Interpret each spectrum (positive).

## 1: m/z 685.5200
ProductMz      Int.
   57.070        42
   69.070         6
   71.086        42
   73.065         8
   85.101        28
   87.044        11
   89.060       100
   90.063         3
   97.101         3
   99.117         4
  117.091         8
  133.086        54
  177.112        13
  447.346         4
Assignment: Tentative composition C34H73N2O11+. This ion alone may not settle the call. (p = 0.76). Elutes at 4.5 min.
Fragment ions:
  m/z 57.070 C4H9+
  m/z 69.070 C5H9+
  m/z 71.086 C5H11+
  m/z 73.065 C4H9O+
  m/z 85.101 C6H13+
  m/z 87.044 C4H7O2+
  m/z 89.060 C4H9O2+
  m/z 117.091 C6H13O2+
  m/z 133.086 C6H13O3+
  m/z 177.112 C8H17O4+

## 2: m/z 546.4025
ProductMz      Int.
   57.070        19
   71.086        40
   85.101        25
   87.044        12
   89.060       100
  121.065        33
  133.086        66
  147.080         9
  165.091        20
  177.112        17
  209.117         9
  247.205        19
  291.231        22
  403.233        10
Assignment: Tentatively CCCCCCCCCc1ccc(OCCOCCOCCOCCOCCOCCOCCO)cc1 (C29H52O8, [M+NH4]+). (p = 0.54). Elutes at 4.5 min.
Fragment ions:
  m/z 57.070 C4H9+
  m/z 71.086 C5H11+
  m/z 85.101 C6H13+
  m/z 87.044 C4H7O2+
  m/z 121.065 C8H9O+
  m/z 147.080 C10H11O+
  m/z 165.091 C10H13O2+
  m/z 209.117 C12H17O3+
  m/z 247.205 C17H27O+
  m/z 291.231 C19H31O2+
  m/z 403.233 C20H35O8+ (loss of C9H21N)
Ranked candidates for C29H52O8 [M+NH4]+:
  CCCCCCCCCc1ccc(OCCOCCOCCOCCOCCOCCOCCO)cc1 54%
  CCCCCCC(C)(C)c1ccc(OCCOCCOCCOCCOCCOCCOCCO)cc1 9%
  CCC(C)CCC(CC)c1ccc(OCCOCCOCCOCCOCCOCCOCCO)cc1 4%
  other 33%

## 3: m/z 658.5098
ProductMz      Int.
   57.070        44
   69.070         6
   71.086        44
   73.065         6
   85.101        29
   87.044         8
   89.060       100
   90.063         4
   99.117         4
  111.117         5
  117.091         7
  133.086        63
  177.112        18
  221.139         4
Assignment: [M+NH4]+ of C33H68O11; a weak lead is C13-Alcohol-10-ethoxylate, CCCCCCCCCCCCCOCCOCCOCCOCCOCCOCCOCCOCCOCCOCCO or something close to it. (p = 0.53). Elutes at 4.5 min.
Fragment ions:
  m/z 57.070 C4H9+
  m/z 69.070 C5H9+
  m/z 71.086 C5H11+
  m/z 73.065 C4H9O+
  m/z 85.101 C6H13+
  m/z 87.044 C4H7O2+
  m/z 89.060 C4H9O2+
  m/z 99.117 C7H15+
  m/z 111.117 C8H15+
  m/z 117.091 C6H13O2+
  m/z 133.086 C6H13O3+
  m/z 177.112 C8H17O4+
  m/z 221.139 C10H21O5+
Ranked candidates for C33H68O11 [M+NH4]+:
  C13-Alcohol-10-ethoxylate, CCCCCCCCCCCCCOCCOCCOCCOCCOCCOCCOCCOCCOCCOCCO 38%
  CC(C)CCCCCCCCCCOCCOCCOCCOCCOCCOCCOCCOCCOCCOCCO 4%
  other 58%

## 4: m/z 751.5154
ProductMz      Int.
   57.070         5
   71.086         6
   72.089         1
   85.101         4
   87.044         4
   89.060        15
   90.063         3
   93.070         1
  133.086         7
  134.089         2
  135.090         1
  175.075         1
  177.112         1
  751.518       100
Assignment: Small ions: 93.070 C7H9+, 89.060 C4H9O2+, 87.044 C4H7O2+, 85.101 C6H13+, 71.086 C5H11+, 57.070 C4H9+. Elutes at 4.5 min.

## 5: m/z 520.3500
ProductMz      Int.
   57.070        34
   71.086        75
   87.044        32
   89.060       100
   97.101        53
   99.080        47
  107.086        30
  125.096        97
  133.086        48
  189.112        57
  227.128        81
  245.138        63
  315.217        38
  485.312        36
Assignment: C26H50NO9+; most likely C26H46O9 as [M+NH4]+. No structure assigned. (p = 0.75). Elutes at 4.2 min.
Fragment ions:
  m/z 57.070 C4H9+
  m/z 71.086 C5H11+
  m/z 87.044 C4H7O2+
  m/z 89.060 C4H9O2+
  m/z 97.101 C7H13+
  m/z 99.080 C6H11O+
  m/z 107.086 C8H11+
  m/z 125.096 C8H13O+
  m/z 133.086 C6H13O3+
  m/z 189.112 C9H17O4+
  m/z 227.128 C12H19O4+
  m/z 245.138 C12H21O5+
  m/z 315.217 C17H31O5+
  m/z 485.312 C26H45O8+ (loss of H2O + NH3)

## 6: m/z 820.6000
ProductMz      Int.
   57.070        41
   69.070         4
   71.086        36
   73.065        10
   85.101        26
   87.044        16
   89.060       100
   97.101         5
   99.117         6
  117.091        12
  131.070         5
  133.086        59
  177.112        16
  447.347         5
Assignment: C40H86NO15+; most likely C40H82O15 as [M+NH4]+. No structure assigned. (p = 0.88). Elutes at 4.4 min.
Fragment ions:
  m/z 57.070 C4H9+
  m/z 69.070 C5H9+
  m/z 71.086 C5H11+
  m/z 73.065 C4H9O+
  m/z 85.101 C6H13+
  m/z 87.044 C4H7O2+
  m/z 89.060 C4H9O2+
  m/z 97.101 C7H13+
  m/z 99.117 C7H15+
  m/z 117.091 C6H13O2+
  m/z 131.070 C6H11O3+
  m/z 133.086 C6H13O3+
  m/z 177.112 C8H17O4+
  m/z 447.347 C28H47O4+
Ranked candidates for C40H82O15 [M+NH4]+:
  CCCCCCCCCCCCOCCOCCOCCOCCOCCOCCOCCOCCOCCOCCOCCOCCOCCOCCO 42%
  other 58%

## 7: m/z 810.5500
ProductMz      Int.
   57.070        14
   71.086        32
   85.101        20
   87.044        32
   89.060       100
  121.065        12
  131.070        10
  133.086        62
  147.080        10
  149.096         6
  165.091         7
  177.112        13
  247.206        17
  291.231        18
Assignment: [M+NH4]+ of C41H76O14; a weak lead is CCCCCCCCCc1ccc(OCCOCCOCCOCCOCCOCCOCCOCCOCCOCCOCCOCCOCCO)cc1 or something close to it. (p = 0.52). Elutes at 4.4 min.
Fragment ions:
  m/z 57.070 C4H9+
  m/z 71.086 C5H11+
  m/z 85.101 C6H13+
  m/z 87.044 C4H7O2+
  m/z 89.060 C4H9O2+
  m/z 121.065 C8H9O+
  m/z 131.070 C6H11O3+
  m/z 133.086 C6H13O3+
  m/z 147.080 C10H11O+
  m/z 149.096 C10H13O+
  m/z 165.091 C10H13O2+
  m/z 177.112 C8H17O4+
  m/z 247.206 C17H27O+
  m/z 291.231 C19H31O2+
Ranked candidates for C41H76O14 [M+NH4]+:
  CCCCCCCCCc1ccc(OCCOCCOCCOCCOCCOCCOCCOCCOCCOCCOCCOCCOCCO)cc1 23%
  CCCCCCC(C)(C)c1ccc(OCCOCCOCCOCCOCCOCCOCCOCCOCCOCCOCCOCCOCCO)cc1 5%
  CCC(C)CCC(CC)c1ccc(OCCOCCOCCOCCOCCOCCOCCOCCOCCOCCOCCOCCOCCO)cc1 5%
  CCCCCC(C)(CC)c1ccc(OCCOCCOCCOCCOCCOCCOCCOCCOCCOCCOCCOCCOCCO)cc1 3%
  other 64%

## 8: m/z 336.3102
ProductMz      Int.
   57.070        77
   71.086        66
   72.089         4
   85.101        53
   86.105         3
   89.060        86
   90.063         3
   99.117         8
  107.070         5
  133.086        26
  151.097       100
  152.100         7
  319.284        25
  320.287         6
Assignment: [M+NH4]+ of C18H38O4; probably Triethylene Glycol Monododecyl Ether, CCCCCCCCCCCCOCCOCCOCCO or a near isomer. (p = 0.79). Elutes at 4.4 min.
Fragment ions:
  m/z 57.070 C4H9+
  m/z 71.086 C5H11+
  m/z 85.101 C6H13+
  m/z 99.117 C7H15+
  m/z 107.070 C4H11O3+
  m/z 151.097 C6H15O4+ (loss of C12H27N)
  m/z 319.284 C18H39O4+ (loss of NH3)
Ranked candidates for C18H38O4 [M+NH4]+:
  Triethylene Glycol Monododecyl Ether, CCCCCCCCCCCCOCCOCCOCCO 79%
  2-[2-[2-(10-methylundecoxy)ethoxy]ethoxy]ethanol, CC(C)CCCCCCCCCOCCOCCOCCO 3%
  other 18%

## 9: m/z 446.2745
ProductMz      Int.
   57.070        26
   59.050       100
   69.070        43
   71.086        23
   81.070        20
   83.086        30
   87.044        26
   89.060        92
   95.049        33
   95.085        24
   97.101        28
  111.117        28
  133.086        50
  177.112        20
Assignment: Tentative composition C22H40NO8+. (p = 0.68). Elutes at 4.4 min.
Fragment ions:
  m/z 57.070 C4H9+
  m/z 59.050 C3H7O+
  m/z 69.070 C5H9+
  m/z 71.086 C5H11+
  m/z 81.070 C6H9+
  m/z 83.086 C6H11+
  m/z 87.044 C4H7O2+
  m/z 89.060 C4H9O2+
  m/z 95.049 C6H7O+
  m/z 95.085 C7H11+
  m/z 97.101 C7H13+
  m/z 111.117 C8H15+
  m/z 133.086 C6H13O3+
  m/z 177.112 C8H17O4+

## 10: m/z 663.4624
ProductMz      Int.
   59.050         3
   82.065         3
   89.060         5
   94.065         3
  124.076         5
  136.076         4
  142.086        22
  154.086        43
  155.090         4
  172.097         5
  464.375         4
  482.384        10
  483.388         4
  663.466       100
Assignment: Composition C33H68NaO11+; not identified further. This ion alone may not settle the call. Elutes at 4.6 min.

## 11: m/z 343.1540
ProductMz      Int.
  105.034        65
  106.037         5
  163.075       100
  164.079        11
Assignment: Tentatively Di(propylene glycol) dibenzoate, CC(COCC(C)OC(=O)c1ccccc1)OC(=O)c1ccccc1 (C20H22O5, [M+H]+). Likely class: Benzene and substituted derivatives. (p = 0.61). Elutes at 4.4 min.
Fragment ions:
  m/z 105.034 C7H5O+
  m/z 163.075 C10H11O2+ (loss of C10H12O3)
Ranked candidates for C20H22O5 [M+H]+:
  Di(propylene glycol) dibenzoate, CC(COCC(C)OC(=O)c1ccccc1)OC(=O)c1ccccc1 61%
  2-(2-benzoyloxypropoxy)propyl benzoate, CC(COC(=O)c1ccccc1)OCC(C)OC(=O)c1ccccc1 11%
  3-(3-benzoyloxypropoxy)propyl benzoate, O=C(OCCCOCCCOC(=O)c1ccccc1)c1ccccc1 10%
  2-(1-benzoyloxypropan-2-yloxy)propyl benzoate, CC(COC(=O)c1ccccc1)OC(C)COC(=O)c1ccccc1 9%
  other 9%

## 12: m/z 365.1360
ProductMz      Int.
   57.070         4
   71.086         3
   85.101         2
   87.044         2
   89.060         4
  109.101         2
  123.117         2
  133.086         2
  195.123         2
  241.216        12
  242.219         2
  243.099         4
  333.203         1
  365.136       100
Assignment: C20H22NaO5+; most likely C20H22O5 as [M+Na]+. No structure assigned. This scan alone may not settle the call. (p = 0.88). Elutes at 4.4 min.
Fragment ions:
  m/z 57.070 C4H9+
  m/z 71.086 C5H11+
  m/z 85.101 C6H13+
  m/z 87.044 C4H7O2+
  m/z 109.101 C8H13+
  m/z 123.117 C9H15+
  m/z 243.099 C13H16NaO3+ (loss of C7H6O2)
  m/z 365.136 C20H22NaO5+ precursor

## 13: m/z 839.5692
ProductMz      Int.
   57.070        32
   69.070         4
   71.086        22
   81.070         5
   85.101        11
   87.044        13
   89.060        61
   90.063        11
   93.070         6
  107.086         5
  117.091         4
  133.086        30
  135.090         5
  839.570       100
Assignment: C41H84NaO15+; most likely C41H84O15 as [M+Na]+. No structure assigned. This ion alone may not settle the call. (p = 0.72). Elutes at 4.5 min.
Fragment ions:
  m/z 57.070 C4H9+
  m/z 69.070 C5H9+
  m/z 71.086 C5H11+
  m/z 81.070 C6H9+
  m/z 85.101 C6H13+
  m/z 87.044 C4H7O2+
  m/z 89.060 C4H9O2+
  m/z 93.070 C7H9+
  m/z 107.086 C8H11+
  m/z 117.091 C6H13O2+
  m/z 133.086 C6H13O3+
  m/z 839.570 C41H84NaO15+ precursor

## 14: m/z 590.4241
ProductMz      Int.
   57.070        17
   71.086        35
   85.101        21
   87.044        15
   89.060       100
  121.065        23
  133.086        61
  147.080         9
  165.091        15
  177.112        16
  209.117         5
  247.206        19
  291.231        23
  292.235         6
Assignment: [M+NH4]+ of C31H56O9; a weak lead is CCCCCCCCCc1ccc(OCCOCCOCCOCCOCCOCCOCCOCCO)cc1 or something close to it. (p = 0.53). Elutes at 4.5 min.
Fragment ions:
  m/z 57.070 C4H9+
  m/z 71.086 C5H11+
  m/z 85.101 C6H13+
  m/z 87.044 C4H7O2+
  m/z 121.065 C8H9O+
  m/z 147.080 C10H11O+
  m/z 165.091 C10H13O2+
  m/z 209.117 C12H17O3+
  m/z 247.206 C17H27O+
  m/z 291.231 C19H31O2+
Ranked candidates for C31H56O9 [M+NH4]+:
  CCCCCCCCCc1ccc(OCCOCCOCCOCCOCCOCCOCCOCCO)cc1 42%
  CCCCCCC(C)(C)c1ccc(OCCOCCOCCOCCOCCOCCOCCOCCO)cc1 7%
  CCC(C)CCC(CC)c1ccc(OCCOCCOCCOCCOCCOCCOCCOCCO)cc1 3%
  other 48%

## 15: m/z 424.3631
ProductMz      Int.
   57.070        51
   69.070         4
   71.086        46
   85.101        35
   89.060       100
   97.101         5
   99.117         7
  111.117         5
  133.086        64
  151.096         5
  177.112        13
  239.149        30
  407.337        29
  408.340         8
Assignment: [M+NH4]+ of C22H46O6; a weak lead is Laureth-5, CCCCCCCCCCCCOCCOCCOCCOCCOCCO or something close to it. (p = 0.69). Elutes at 4.4 min.
Fragment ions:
  m/z 57.070 C4H9+
  m/z 69.070 C5H9+
  m/z 71.086 C5H11+
  m/z 85.101 C6H13+
  m/z 97.101 C7H13+
  m/z 99.117 C7H15+
  m/z 111.117 C8H15+
  m/z 151.096 C6H15O4+
  m/z 239.149 C10H23O6+ (loss of C12H27N)
  m/z 407.337 C22H47O6+ (loss of NH3)
Ranked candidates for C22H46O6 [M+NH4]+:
  Laureth-5, CCCCCCCCCCCCOCCOCCOCCOCCOCCO 69%
  CCCCCC(C)CCCCCOCCOCCOCCOCCOCCO 7%
  CCCCCCCCC(C)CCOCCOCCOCCOCCOCCO 6%
  CCCCCCC(C)CCCCOCCOCCOCCOCCOCCO 3%
  other 15%

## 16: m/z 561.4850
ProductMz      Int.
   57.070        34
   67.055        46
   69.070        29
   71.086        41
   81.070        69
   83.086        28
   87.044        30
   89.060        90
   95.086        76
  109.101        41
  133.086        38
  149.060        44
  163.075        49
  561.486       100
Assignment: Tentative composition C36H65O4+. This scan alone may not settle the call. (p = 0.90). Elutes at 4.3 min.
Fragment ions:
  m/z 57.070 C4H9+
  m/z 67.055 C5H7+
  m/z 69.070 C5H9+
  m/z 71.086 C5H11+
  m/z 81.070 C6H9+
  m/z 83.086 C6H11+
  m/z 87.044 C4H7O2+
  m/z 95.086 C7H11+
  m/z 109.101 C8H13+
  m/z 149.060 C9H9O2+
  m/z 163.075 C10H11O2+
  m/z 561.486 C36H65O4+ precursor
Ranked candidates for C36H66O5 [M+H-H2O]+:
  CCCCCCC(O)CC=CCCCCCCCC(=O)OC(=O)CCCCCCCC=CCC(O)CCCCCC 3%
  CCCCCC=CCC(CCCCCCCCC(=O)O)OC(CC=CCCCCC)CCCCCCCCC(=O)O 3%
  CCCCCCC(CC=CCCCCCCCC(=O)O)OC(CC=CCCCCCCCC(=O)O)CCCCCC 3%
  CCCCCCC(O)CC=CCCCCCCCC(=O)OC(CC=CCCCCCCCC(=O)O)CCCCCC 3%
  other 88%

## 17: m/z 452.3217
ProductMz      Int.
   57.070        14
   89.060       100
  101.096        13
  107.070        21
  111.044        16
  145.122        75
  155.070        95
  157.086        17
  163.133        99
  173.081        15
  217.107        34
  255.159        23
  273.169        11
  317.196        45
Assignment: [M+NH4]+ of C22H42O8, probably Bis[2-(2-butoxyethoxy)ethyl] hexandioate, CCCCOCCOCCOC(=O)CCCCC(=O)OCCOCCOCCCC. (p = 0.71). Elutes at 4.2 min.
Fragment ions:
  m/z 57.070 C4H9+ (piece *CCCC)
  m/z 89.060 C4H9O2+
  m/z 101.096 C6H13O+ (piece *CCOCCCC)
  m/z 107.070 C4H11O3+
  m/z 111.044 C6H7O2+
  m/z 145.122 C8H17O2+ (piece *CCOCCOCCCC)
  m/z 155.070 C8H11O3+
  m/z 157.086 C8H13O3+
  m/z 163.133 C8H19O3+ (piece *OCCOCCOCCCC)
  m/z 173.081 C8H13O4+
  m/z 217.107 C10H17O5+
Ranked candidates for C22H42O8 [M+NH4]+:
  Bis[2-(2-butoxyethoxy)ethyl] hexandioate, CCCCOCCOCCOC(=O)CCCCC(=O)OCCOCCOCCCC 71%
  bis[2-(2-butoxyethoxy)ethyl] 2-propylpropanedioate, CCCCOCCOCCOC(=O)C(CCC)C(=O)OCCOCCOCCCC 3%
  other 26%

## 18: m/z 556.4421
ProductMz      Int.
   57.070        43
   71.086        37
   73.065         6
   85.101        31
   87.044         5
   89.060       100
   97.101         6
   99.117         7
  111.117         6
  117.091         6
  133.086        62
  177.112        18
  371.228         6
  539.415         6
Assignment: [M+NH4]+ of C28H58O9; probably Octaethylene glycol monododecyl ether, CCCCCCCCCCCCOCCOCCOCCOCCOCCOCCOCCOCCO or a near isomer. Likely class: Organooxygen compounds. (p = 0.74). Elutes at 4.4 min.
Fragment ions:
  m/z 57.070 C4H9+
  m/z 71.086 C5H11+
  m/z 73.065 C4H9O+
  m/z 85.101 C6H13+
  m/z 87.044 C4H7O2+
  m/z 89.060 C4H9O2+
  m/z 97.101 C7H13+
  m/z 99.117 C7H15+
  m/z 111.117 C8H15+
  m/z 117.091 C6H13O2+
  m/z 133.086 C6H13O3+
  m/z 177.112 C8H17O4+
  m/z 371.228 C16H35O9+ (loss of C12H27N)
  m/z 539.415 C28H59O9+ (loss of NH3)
Ranked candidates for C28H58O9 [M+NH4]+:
  Octaethylene glycol monododecyl ether, CCCCCCCCCCCCOCCOCCOCCOCCOCCOCCOCCOCCO 74%
  other 26%

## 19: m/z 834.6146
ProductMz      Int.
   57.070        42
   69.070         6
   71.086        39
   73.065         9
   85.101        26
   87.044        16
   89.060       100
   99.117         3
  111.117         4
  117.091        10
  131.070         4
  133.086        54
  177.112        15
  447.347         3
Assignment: C41H88NO15+; most likely C41H84O15 as [M+NH4]+. No structure assigned. (p = 0.83). Elutes at 4.5 min.
Fragment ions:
  m/z 57.070 C4H9+
  m/z 69.070 C5H9+
  m/z 71.086 C5H11+
  m/z 73.065 C4H9O+
  m/z 85.101 C6H13+
  m/z 87.044 C4H7O2+
  m/z 89.060 C4H9O2+
  m/z 117.091 C6H13O2+
  m/z 131.070 C6H11O3+
  m/z 133.086 C6H13O3+
  m/z 177.112 C8H17O4+
Ranked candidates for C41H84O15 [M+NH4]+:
  CCCCCCCCCCCCCOCCOCCOCCOCCOCCOCCOCCOCCOCCOCCOCCOCCOCCOCCO 28%
  CC(C)CCCCCCCCCCOCCOCCOCCOCCOCCOCCOCCOCCOCCOCCOCCOCCOCCOCCO 6%
  other 66%

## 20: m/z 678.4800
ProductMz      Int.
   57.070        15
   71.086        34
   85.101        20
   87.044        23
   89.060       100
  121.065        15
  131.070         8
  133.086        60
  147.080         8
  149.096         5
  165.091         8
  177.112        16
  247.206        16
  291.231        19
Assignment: [M+NH4]+ of C35H64O11; a weak lead is CCCCCCCCCc1ccc(OCCOCCOCCOCCOCCOCCOCCOCCOCCOCCO)cc1 or something close to it. (p = 0.52). Elutes at 4.5 min.
Fragment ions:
  m/z 57.070 C4H9+
  m/z 71.086 C5H11+
  m/z 85.101 C6H13+
  m/z 87.044 C4H7O2+
  m/z 89.060 C4H9O2+
  m/z 121.065 C8H9O+
  m/z 131.070 C6H11O3+
  m/z 133.086 C6H13O3+
  m/z 147.080 C10H11O+
  m/z 149.096 C10H13O+
  m/z 165.091 C10H13O2+
  m/z 177.112 C8H17O4+
  m/z 247.206 C17H27O+
  m/z 291.231 C19H31O2+
Ranked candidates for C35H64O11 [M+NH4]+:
  CCCCCCCCCc1ccc(OCCOCCOCCOCCOCCOCCOCCOCCOCCOCCO)cc1 18%
  CCCCCCC(C)(C)c1ccc(OCCOCCOCCOCCOCCOCCOCCOCCOCCOCCO)cc1 14%
  CC(C)CC(C)CC(C)c1ccc(OCCOCCOCCOCCOCCOCCOCCOCCOCCOCCO)cc1 6%
  other 62%

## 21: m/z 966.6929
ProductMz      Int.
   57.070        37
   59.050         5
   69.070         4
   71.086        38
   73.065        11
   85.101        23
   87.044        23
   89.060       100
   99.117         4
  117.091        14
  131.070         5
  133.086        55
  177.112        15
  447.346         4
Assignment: [M+NH4]+ of C47H96O18; a weak lead is CCCCCCCCCCCCCOCCOCCOCCOCCOCCOCCOCCOCCOCCOCCOCCOCCOCCOCCOCCOCCOCCO or something close to it. (p = 0.51). Elutes at 4.5 min.
Fragment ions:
  m/z 57.070 C4H9+
  m/z 59.050 C3H7O+
  m/z 71.086 C5H11+
  m/z 73.065 C4H9O+
  m/z 85.101 C6H13+
  m/z 87.044 C4H7O2+
  m/z 89.060 C4H9O2+
  m/z 99.117 C7H15+
  m/z 117.091 C6H13O2+
  m/z 131.070 C6H11O3+
  m/z 133.086 C6H13O3+
  m/z 177.112 C8H17O4+
  m/z 447.346 C28H47O4+
Ranked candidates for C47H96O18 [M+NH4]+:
  CCCCCCCCCCCCCOCCOCCOCCOCCOCCOCCOCCOCCOCCOCCOCCOCCOCCOCCOCCOCCOCCO 28%
  CC(C)CCCCCCCCCCOCCOCCOCCOCCOCCOCCOCCOCCOCCOCCOCCOCCOCCOCCOCCOCCOCCO 15%
  other 57%

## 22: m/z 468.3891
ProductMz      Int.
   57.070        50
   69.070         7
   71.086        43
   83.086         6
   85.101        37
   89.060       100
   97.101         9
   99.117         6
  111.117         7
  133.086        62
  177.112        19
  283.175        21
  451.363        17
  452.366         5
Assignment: [M+NH4]+ of C24H50O7; a weak lead is Hexaethylene glycol monododecyl ether, CCCCCCCCCCCCOCCOCCOCCOCCOCCOCCO or something close to it. Likely class: Organooxygen compounds. (p = 0.57). Elutes at 4.4 min.
Fragment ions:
  m/z 57.070 C4H9+
  m/z 69.070 C5H9+
  m/z 71.086 C5H11+
  m/z 83.086 C6H11+
  m/z 85.101 C6H13+
  m/z 97.101 C7H13+
  m/z 99.117 C7H15+
  m/z 111.117 C8H15+
  m/z 283.175 C12H27O7+ (loss of C12H27N)
  m/z 451.363 C24H51O7+ (loss of NH3)
Ranked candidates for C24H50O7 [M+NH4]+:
  Hexaethylene glycol monododecyl ether, CCCCCCCCCCCCOCCOCCOCCOCCOCCOCCO 57%
  other 43%

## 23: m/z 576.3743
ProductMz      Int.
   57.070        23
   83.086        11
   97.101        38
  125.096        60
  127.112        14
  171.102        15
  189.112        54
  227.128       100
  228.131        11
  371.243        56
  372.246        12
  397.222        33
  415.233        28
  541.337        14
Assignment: Tentative composition C29H54NO10+. Elutes at 4.4 min.
Fragment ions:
  m/z 57.070 C4H9+
  m/z 83.086 C6H11+
  m/z 97.101 C7H13+
  m/z 125.096 C8H13O+
  m/z 127.112 C8H15O+
  m/z 171.102 C9H15O3+
  m/z 189.112 C9H17O4+
  m/z 227.128 C12H19O4+
  m/z 371.243 C20H35O6+
  m/z 415.233 C21H35O8+ (loss of C8H19NO2)
  m/z 541.337 C29H49O9+ (loss of H2O + NH3)

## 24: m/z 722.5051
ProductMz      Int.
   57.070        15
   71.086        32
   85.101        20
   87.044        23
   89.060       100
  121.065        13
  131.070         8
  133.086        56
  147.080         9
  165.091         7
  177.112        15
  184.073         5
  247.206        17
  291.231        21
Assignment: [M+NH4]+ of C37H68O12; a weak lead is CCCCCCCCCc1ccc(OCCOCCOCCOCCOCCOCCOCCOCCOCCOCCOCCO)cc1 or something close to it. (p = 0.53). Elutes at 4.4 min.
Fragment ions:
  m/z 57.070 C4H9+
  m/z 71.086 C5H11+
  m/z 85.101 C6H13+
  m/z 87.044 C4H7O2+
  m/z 89.060 C4H9O2+
  m/z 121.065 C8H9O+
  m/z 131.070 C6H11O3+
  m/z 133.086 C6H13O3+
  m/z 147.080 C10H11O+
  m/z 165.091 C10H13O2+
  m/z 177.112 C8H17O4+
  m/z 247.206 C17H27O+
  m/z 291.231 C19H31O2+
Ranked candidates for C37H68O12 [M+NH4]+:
  CCCCCCCCCc1ccc(OCCOCCOCCOCCOCCOCCOCCOCCOCCOCCOCCO)cc1 37%
  CCCCCCC(C)(C)c1ccc(OCCOCCOCCOCCOCCOCCOCCOCCOCCOCCOCCO)cc1 11%
  CCC(C)CCC(CC)c1ccc(OCCOCCOCCOCCOCCOCCOCCOCCOCCOCCOCCO)cc1 6%
  other 46%

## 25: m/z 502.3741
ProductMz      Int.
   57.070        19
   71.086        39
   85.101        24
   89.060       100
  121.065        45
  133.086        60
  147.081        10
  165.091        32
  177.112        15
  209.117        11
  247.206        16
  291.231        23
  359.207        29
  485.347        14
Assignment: [M+NH4]+ of C27H48O7; a weak lead is CCCCCCCCCc1ccc(OCCOCCOCCOCCOCCOCCO)cc1 or something close to it. (p = 0.51). Elutes at 4.5 min.
Fragment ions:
  m/z 57.070 C4H9+
  m/z 71.086 C5H11+
  m/z 85.101 C6H13+
  m/z 121.065 C8H9O+
  m/z 147.081 C10H11O+
  m/z 165.091 C10H13O2+
  m/z 209.117 C12H17O3+
  m/z 247.206 C17H27O+
  m/z 359.207 C18H31O7+ (loss of C9H21N)
  m/z 485.347 C27H49O7+ (loss of NH3)
Ranked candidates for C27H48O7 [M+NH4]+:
  CCCCCCC(C)(C)c1ccc(OCCOCCOCCOCCOCCOCCO)cc1 21%
  CCCCCCCCCc1ccc(OCCOCCOCCOCCOCCOCCO)cc1 14%
  other 65%

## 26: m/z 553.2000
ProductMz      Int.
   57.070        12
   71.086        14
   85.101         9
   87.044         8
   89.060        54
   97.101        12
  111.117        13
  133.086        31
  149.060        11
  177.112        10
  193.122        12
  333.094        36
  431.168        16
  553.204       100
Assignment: Tentative composition C28H34NaO10+. This scan alone may not settle the call. (p = 0.55). Elutes at 4.3 min.
Fragment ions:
  m/z 57.070 C4H9+
  m/z 71.086 C5H11+
  m/z 85.101 C6H13+
  m/z 87.044 C4H7O2+
  m/z 89.060 C4H9O2+
  m/z 97.101 C7H13+
  m/z 111.117 C8H15+
  m/z 133.086 C6H13O3+
  m/z 149.060 C9H9O2+
  m/z 177.112 C8H17O4+
  m/z 193.122 C12H17O2+
  m/z 333.094 C15H18NaO7+
  m/z 553.204 C28H34NaO10+ precursor

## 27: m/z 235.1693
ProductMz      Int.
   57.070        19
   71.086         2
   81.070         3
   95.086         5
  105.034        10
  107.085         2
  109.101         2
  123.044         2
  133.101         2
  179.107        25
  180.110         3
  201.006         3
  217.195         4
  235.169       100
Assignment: C15H23O2+; most likely C15H22O2 as [M+H]+. No structure assigned. This scan alone may not settle the call. (p = 0.93). Elutes at 4.2 min.
Fragment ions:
  m/z 57.070 C4H9+ (loss of C11H14O2)
  m/z 71.086 C5H11+ (loss of C10H12O2)
  m/z 81.070 C6H9+ (loss of C9H14O2)
  m/z 95.086 C7H11+ (loss of C8H12O2)
  m/z 105.034 C7H5O+ (loss of C8H18O)
  m/z 107.085 C8H11+ (loss of C7H12O2)
  m/z 109.101 C8H13+ (loss of C7H10O2)
  m/z 123.044 C7H7O2+ (loss of C8H16)
  m/z 133.101 C10H13+ (loss of C5H10O2)
  m/z 179.107 C11H15O2+ (loss of C4H8)
  m/z 235.169 C15H23O2+ precursor
Ranked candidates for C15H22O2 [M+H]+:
  3,5-Ditert-butyl-4-hydroxybenzaldehyde, CC(C)(C)c1cc(C=O)cc(C(C)(C)C)c1O 14%
  3,5-Di-tert-butylsalicylaldehyde, CC(C)(C)c1cc(C=O)c(O)c(C(C)(C)C)c1 10%
  3,5-Di-tert-butylbenzoic acid, CC(C)(C)c1cc(C(=O)O)cc(C(C)(C)C)c1 4%
  other 72%

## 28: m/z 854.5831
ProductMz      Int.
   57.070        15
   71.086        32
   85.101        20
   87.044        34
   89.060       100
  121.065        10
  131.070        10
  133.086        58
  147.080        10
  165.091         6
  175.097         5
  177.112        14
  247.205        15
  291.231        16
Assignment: [M+NH4]+ of C43H80O15; a weak lead is CCCCCCCCCc1ccc(OCCOCCOCCOCCOCCOCCOCCOCCOCCOCCOCCOCCOCCOCCO)cc1 or something close to it. Likely class: Phenol ethers. (p = 0.52). Elutes at 4.4 min.
Fragment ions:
  m/z 57.070 C4H9+
  m/z 71.086 C5H11+
  m/z 85.101 C6H13+
  m/z 87.044 C4H7O2+
  m/z 89.060 C4H9O2+
  m/z 121.065 C8H9O+
  m/z 131.070 C6H11O3+
  m/z 133.086 C6H13O3+
  m/z 147.080 C10H11O+
  m/z 165.091 C10H13O2+
  m/z 175.097 C8H15O4+
  m/z 177.112 C8H17O4+
  m/z 247.205 C17H27O+
  m/z 291.231 C19H31O2+
Ranked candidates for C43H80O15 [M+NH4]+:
  CCCCCCCCCc1ccc(OCCOCCOCCOCCOCCOCCOCCOCCOCCOCCOCCOCCOCCOCCO)cc1 33%
  CCC(C)CCC(CC)c1ccc(OCCOCCOCCOCCOCCOCCOCCOCCOCCOCCOCCOCCOCCOCCO)cc1 6%
  CCCCCCC(C)(C)c1ccc(OCCOCCOCCOCCOCCOCCOCCOCCOCCOCCOCCOCCOCCOCCO)cc1 4%
  other 57%

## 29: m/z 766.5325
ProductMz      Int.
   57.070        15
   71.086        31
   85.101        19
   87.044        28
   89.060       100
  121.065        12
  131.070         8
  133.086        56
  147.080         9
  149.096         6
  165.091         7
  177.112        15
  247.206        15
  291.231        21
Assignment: [M+NH4]+ of C39H72O13; a weak lead is CCCCCCCCCc1ccc(OCCOCCOCCOCCOCCOCCOCCOCCOCCOCCOCCOCCO)cc1 or something close to it. Likely class: Phenol ethers. (p = 0.53). Elutes at 4.4 min.
Fragment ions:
  m/z 57.070 C4H9+
  m/z 71.086 C5H11+
  m/z 85.101 C6H13+
  m/z 87.044 C4H7O2+
  m/z 89.060 C4H9O2+
  m/z 121.065 C8H9O+
  m/z 131.070 C6H11O3+
  m/z 133.086 C6H13O3+
  m/z 147.080 C10H11O+
  m/z 149.096 C10H13O+
  m/z 165.091 C10H13O2+
  m/z 177.112 C8H17O4+
  m/z 247.206 C17H27O+
  m/z 291.231 C19H31O2+
Ranked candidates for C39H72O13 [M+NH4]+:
  CCCCCCCCCc1ccc(OCCOCCOCCOCCOCCOCCOCCOCCOCCOCCOCCOCCO)cc1 34%
  CCCCCCC(C)(C)c1ccc(OCCOCCOCCOCCOCCOCCOCCOCCOCCOCCOCCOCCO)cc1 10%
  CCC(C)CCC(CC)c1ccc(OCCOCCOCCOCCOCCOCCOCCOCCOCCOCCOCCOCCO)cc1 6%
  CCCCC(CCCC)c1ccc(OCCOCCOCCOCCOCCOCCOCCOCCOCCOCCOCCOCCO)cc1 3%
  other 47%

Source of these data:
Sample origin: Homo sapiens
Acquired on: Q Exactive
Method: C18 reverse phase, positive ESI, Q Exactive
Material: arm skin swab
Time: day 6
Extract: ethanol-water (9:1)
Accession: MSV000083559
